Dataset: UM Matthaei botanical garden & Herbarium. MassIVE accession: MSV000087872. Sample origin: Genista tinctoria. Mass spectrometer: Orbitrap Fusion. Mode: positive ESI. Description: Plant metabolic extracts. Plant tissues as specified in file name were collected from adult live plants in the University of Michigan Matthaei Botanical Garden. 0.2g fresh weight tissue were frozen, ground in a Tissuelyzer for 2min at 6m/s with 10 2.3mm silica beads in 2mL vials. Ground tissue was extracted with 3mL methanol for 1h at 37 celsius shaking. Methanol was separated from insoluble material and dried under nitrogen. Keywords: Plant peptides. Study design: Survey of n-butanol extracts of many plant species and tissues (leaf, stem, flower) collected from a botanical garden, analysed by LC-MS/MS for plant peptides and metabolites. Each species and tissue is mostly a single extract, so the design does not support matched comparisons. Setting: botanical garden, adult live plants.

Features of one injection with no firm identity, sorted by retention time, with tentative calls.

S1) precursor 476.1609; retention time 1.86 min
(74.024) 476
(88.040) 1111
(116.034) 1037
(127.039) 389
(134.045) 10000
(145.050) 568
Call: Ion formula C16H30NO15+; adduct and structure open. This scan alone may not settle the call.
Annotated peaks: 145.050 C6H9O4+

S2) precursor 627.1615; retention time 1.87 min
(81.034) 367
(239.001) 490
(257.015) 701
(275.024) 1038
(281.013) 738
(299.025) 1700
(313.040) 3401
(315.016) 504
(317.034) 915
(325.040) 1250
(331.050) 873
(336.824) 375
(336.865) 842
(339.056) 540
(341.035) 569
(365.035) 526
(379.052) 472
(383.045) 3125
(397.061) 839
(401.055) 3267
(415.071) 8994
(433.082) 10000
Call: Formula candidates: C24H35O17S+ (score 0.28, explains 96%).

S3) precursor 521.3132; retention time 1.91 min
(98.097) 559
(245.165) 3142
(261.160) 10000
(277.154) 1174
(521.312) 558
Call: Tentative composition C30H41N4O4+.
Annotated peaks: 98.097 C6H12N+; 245.165 C15H21N2O+; 261.160 C15H21N2O2+; 277.154 C15H21N2O3+; 521.312 precursor

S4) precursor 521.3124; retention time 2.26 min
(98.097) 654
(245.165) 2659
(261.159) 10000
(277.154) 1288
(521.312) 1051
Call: Tentative composition C30H41N4O4+.
Annotated peaks: 98.097 C6H12N+; 245.165 C15H21N2O+; 261.159 C15H21N2O2+; 277.154 C15H21N2O3+; 521.312 precursor

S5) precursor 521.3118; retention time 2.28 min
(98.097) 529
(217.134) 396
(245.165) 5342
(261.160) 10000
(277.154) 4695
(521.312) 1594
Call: Tentative composition C30H41N4O4+.
Annotated peaks: 98.097 C6H12N+; 245.165 C15H21N2O+; 261.160 C15H21N2O2+; 277.154 C15H21N2O3+; 521.312 precursor

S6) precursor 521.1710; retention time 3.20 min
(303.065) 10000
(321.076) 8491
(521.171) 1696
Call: Formula candidates: C31H25N2O6+ (score 0.15, explains 90%).

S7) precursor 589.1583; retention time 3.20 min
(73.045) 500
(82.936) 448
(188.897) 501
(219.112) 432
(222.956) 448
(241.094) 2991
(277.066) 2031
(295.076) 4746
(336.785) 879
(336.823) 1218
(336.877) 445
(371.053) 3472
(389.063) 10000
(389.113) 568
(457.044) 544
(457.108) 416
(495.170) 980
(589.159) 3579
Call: Formula candidates: C32H26N2NaO8+ (score 0.26, explains 72%).

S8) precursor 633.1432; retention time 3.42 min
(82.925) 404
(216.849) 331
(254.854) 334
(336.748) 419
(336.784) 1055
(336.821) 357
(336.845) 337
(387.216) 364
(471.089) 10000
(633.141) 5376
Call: Tentatively Luteolin-7,3'-di-O-glucoside, O=c1cc(-c2ccc(O)c(OC3OC(CO)C(O)C(O)C3O)c2)oc2cc(OC3OC(CO)C(O)C(O)C3O)cc(O)c12 or a related isomer (C27H30O16, [M+Na]+). This scan alone may not settle the call.
Annotated peaks: 471.089 C21H20NaO11+; 633.141 precursor

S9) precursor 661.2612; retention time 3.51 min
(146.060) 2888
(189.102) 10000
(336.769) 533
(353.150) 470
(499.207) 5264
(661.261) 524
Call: Neutral losses: C6H10O5 to 499.207. Formula candidates: C32H41N2O13+ (score 0.14, explains 76%).

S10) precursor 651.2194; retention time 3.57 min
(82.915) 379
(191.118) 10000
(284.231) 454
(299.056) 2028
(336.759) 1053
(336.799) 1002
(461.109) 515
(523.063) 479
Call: Formula candidates: C33H35N2O12+ (score 0.09, explains 64%).

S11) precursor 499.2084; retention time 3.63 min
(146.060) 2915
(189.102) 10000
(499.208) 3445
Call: Formula candidates: C26H31N2O8+ (score 0.26, explains 90%).

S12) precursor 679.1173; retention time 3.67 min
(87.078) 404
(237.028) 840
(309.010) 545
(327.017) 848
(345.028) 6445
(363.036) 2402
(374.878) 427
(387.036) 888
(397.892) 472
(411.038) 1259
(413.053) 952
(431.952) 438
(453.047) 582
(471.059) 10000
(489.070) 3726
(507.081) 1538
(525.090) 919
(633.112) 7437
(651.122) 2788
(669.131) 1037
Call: Neutral losses: CO to 651.122, CH2O2 to 633.112.

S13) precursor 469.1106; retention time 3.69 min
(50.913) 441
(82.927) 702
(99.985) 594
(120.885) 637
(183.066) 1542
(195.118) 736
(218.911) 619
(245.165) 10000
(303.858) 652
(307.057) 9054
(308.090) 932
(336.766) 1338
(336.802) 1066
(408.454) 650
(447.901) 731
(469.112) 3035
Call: Tentative composition C22H22NaO10+.

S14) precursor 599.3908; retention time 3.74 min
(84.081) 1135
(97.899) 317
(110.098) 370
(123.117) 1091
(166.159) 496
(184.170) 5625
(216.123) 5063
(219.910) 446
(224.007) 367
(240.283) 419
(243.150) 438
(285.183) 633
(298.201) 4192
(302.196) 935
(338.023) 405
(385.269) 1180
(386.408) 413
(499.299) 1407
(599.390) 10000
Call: Small ions: 166.159 C11H20N+, 123.117 C9H15+, 84.081 C5H10N+. Formula candidates: C31H55N2O9+ (score 0.33, explains 75%).

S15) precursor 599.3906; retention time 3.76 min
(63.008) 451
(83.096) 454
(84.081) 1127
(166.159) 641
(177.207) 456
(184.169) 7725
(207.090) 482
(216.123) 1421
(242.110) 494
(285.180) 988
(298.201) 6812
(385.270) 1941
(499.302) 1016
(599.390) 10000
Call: Small ions: 166.159 C11H20N+, 84.081 C5H10N+. Formula candidates: C31H55N2O9+ (score 0.21, explains 91%).

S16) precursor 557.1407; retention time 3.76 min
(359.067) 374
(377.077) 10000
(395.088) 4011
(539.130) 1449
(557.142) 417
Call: Ion C26H25N2O12+, likely [M+H]+ of C26H24N2O12; structure open.
Annotated peaks: 377.077 C20H13N2O6+; 395.088 C20H15N2O7+; 539.130 C26H23N2O11+ (loss of H2O); 557.142 precursor

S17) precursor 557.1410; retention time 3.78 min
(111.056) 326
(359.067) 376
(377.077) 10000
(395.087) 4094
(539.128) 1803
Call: Ion C26H25N2O12+, likely [M+H]+ of C26H24N2O12; structure open.
Annotated peaks: 377.077 C20H13N2O6+; 395.087 C20H15N2O7+; 539.128 C26H23N2O11+ (loss of H2O)

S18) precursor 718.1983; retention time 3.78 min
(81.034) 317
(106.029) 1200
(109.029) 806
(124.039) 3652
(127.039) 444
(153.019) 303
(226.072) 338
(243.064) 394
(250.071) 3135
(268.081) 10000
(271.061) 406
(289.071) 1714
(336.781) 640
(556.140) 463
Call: Ion C33H36NO17+, likely [M+H]+ of C33H35NO17; structure open.
Annotated peaks: 106.029 C6H4NO+; 109.029 C6H5O2+; 124.039 C6H6NO2+; 127.039 C6H7O3+; 250.071 C12H12NO5+; 268.081 C12H14NO6+; 271.061 C15H11O5+; 289.071 C15H13O6+

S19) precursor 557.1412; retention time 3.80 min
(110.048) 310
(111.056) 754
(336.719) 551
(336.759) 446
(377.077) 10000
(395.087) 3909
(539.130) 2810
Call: Ion C26H25N2O12+, likely [M+H]+ of C26H24N2O12; structure open.
Annotated peaks: 111.056 C5H7N2O+; 377.077 C20H13N2O6+; 395.087 C20H15N2O7+; 539.130 C26H23N2O11+ (loss of H2O)

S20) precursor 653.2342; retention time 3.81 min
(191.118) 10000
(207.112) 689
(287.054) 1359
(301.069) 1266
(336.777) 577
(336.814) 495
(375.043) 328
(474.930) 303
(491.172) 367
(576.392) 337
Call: Formula candidates: C33H37N2O12+ (score 0.12, explains 65%).

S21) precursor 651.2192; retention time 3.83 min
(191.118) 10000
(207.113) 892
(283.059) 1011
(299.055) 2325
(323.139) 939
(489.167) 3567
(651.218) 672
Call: Neutral losses: C6H10O5 to 489.167. Formula candidates: C33H35N2O12+ (score 0.12, explains 93%).

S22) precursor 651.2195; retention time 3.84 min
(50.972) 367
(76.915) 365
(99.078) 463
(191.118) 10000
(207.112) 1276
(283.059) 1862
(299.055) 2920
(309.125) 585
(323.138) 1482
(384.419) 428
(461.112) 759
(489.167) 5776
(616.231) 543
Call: Neutral losses: C6H10O5 to 489.167. Formula candidates: C33H35N2O12+ (score 0.09, explains 79%).
